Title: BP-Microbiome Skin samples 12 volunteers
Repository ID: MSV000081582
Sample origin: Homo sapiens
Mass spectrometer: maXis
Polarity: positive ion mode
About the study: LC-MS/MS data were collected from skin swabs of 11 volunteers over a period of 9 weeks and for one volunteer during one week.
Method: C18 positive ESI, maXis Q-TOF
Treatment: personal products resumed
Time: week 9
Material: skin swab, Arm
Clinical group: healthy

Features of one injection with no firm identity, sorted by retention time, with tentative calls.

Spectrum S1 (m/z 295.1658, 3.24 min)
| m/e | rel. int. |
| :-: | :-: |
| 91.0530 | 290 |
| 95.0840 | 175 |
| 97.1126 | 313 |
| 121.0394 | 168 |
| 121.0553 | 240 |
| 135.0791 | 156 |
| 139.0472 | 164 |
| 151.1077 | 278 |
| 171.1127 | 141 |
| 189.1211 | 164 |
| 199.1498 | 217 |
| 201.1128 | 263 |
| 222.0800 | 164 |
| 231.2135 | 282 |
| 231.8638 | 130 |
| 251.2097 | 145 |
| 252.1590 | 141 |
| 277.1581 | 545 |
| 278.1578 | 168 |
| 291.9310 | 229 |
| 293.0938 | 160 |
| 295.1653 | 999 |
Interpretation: Ion formula probably C15H23N2O4+. The call may need more than this one scan.

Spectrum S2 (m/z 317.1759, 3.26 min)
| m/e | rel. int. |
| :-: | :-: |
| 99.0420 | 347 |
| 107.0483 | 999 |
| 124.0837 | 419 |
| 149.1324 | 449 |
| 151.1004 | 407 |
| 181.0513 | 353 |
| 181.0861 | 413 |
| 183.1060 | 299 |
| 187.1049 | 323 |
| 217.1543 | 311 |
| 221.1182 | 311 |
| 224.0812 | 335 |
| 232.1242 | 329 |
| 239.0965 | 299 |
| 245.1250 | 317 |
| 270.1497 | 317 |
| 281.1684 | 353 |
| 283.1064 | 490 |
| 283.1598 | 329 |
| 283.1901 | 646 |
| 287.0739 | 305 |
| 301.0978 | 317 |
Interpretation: Ion formula probably C19H25O4+. A better scan would help confirm this. Much of the strong signal is not assigned to this ion.

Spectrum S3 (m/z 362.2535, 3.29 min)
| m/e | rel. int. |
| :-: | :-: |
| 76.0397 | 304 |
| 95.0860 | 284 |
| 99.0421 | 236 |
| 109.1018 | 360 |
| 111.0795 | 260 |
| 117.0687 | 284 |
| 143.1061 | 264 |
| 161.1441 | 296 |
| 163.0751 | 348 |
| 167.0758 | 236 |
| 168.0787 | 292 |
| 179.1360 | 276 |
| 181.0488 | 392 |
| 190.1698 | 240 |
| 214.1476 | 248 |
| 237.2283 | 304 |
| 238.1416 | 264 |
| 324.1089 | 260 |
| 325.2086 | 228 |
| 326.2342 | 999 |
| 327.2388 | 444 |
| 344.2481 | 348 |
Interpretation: Ion formula probably C18H36NO6+.

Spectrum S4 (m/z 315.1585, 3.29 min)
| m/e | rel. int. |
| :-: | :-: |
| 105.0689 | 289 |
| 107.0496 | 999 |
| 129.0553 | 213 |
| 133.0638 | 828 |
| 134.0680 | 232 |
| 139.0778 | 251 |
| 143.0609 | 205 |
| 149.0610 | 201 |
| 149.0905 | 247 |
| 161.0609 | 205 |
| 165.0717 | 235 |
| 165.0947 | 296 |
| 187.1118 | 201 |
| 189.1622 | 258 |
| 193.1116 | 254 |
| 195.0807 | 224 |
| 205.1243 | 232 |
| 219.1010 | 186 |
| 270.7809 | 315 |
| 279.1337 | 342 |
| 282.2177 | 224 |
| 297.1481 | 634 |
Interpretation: Likely formula C19H22O4 ([M+H]+, ion C19H23O4+).

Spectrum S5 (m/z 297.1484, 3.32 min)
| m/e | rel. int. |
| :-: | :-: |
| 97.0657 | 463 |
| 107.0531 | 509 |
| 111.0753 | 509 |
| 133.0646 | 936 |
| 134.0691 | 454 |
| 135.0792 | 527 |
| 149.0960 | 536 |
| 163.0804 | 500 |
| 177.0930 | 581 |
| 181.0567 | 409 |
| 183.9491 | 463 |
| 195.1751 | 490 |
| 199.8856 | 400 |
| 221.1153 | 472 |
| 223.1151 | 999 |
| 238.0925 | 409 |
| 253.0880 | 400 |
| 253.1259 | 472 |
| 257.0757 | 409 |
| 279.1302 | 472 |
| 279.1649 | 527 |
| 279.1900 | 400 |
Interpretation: Ion formula probably C19H21O3+. A better scan would help confirm this. Much of the strong signal is not assigned to this ion.

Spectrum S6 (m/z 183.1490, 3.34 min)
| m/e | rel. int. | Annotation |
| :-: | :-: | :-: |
| 95.0492 | 86 | C6H7O+ loss of C4H12N2 |
| 100.0749 | 178 | C5H10NO+ loss of C5H9N |
| 106.1182 | 81 |  |
| 109.1001 | 98 | C8H13+ loss of C2H6N2O |
| 111.0795 | 95 | C7H11O+ loss of C3H8N2 |
| 121.0992 | 106 |  |
| 123.0474 | 153 |  |
| 127.1069 | 76 |  |
| 129.0417 | 103 |  |
| 140.0477 | 86 |  |
| 142.0261 | 93 |  |
| 144.9383 | 100 |  |
| 153.0667 | 98 |  |
| 156.1382 | 999 | C9H18NO+ loss of HCN |
| 157.1451 | 90 |  |
| 159.0689 | 68 |  |
| 159.9702 | 95 |  |
| 181.1049 | 80 |  |
| 183.1506 | 864 | C10H19N2O+ (precursor) |
Interpretation: Likely formula C10H18N2O ([M+H]+, ion C10H19N2O+). A better scan would help confirm this. Estimated probability 0.93.

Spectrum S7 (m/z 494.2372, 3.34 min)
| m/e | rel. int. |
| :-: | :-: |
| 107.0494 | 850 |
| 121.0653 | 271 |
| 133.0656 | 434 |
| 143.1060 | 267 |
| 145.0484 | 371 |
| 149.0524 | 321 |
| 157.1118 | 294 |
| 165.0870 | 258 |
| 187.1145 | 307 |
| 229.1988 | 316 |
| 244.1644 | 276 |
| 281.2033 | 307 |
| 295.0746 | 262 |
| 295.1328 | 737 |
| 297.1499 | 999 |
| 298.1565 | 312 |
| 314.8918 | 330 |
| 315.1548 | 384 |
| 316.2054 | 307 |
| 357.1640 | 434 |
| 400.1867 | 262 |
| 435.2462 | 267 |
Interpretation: The ion is C25H36NO9+. A better scan would help confirm this.

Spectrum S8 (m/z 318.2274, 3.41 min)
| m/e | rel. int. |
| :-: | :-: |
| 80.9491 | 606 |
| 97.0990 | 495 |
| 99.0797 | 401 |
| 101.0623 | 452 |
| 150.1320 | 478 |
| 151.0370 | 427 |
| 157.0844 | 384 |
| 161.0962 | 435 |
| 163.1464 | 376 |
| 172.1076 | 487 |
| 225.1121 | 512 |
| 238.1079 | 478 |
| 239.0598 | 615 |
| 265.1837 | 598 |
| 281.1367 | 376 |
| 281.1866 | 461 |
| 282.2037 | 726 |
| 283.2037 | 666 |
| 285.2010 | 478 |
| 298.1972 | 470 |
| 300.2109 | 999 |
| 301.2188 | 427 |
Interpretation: Ion formula probably C16H32NO5+. A better scan would help confirm this. Much of the strong signal is not assigned to this ion.
